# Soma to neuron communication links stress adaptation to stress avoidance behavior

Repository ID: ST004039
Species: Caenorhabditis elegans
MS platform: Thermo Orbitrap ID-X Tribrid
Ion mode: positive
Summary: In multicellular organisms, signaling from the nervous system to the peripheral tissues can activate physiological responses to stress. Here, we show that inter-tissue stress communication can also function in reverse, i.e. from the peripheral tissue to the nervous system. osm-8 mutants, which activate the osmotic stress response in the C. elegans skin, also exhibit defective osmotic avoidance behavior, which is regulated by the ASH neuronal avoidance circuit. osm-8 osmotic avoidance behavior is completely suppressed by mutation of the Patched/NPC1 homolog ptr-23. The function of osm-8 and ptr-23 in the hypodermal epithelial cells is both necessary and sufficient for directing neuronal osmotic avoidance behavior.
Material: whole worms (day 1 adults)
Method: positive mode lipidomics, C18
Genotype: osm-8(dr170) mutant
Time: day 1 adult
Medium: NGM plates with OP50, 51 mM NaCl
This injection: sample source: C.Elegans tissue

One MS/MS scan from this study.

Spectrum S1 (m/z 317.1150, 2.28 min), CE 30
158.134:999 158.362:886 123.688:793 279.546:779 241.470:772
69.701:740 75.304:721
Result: Ion formula C16H22KO4+; adduct and structure open. This ion alone may not settle the call. Much of the strong signal is not assigned to this ion. The spectrum may be mixed.
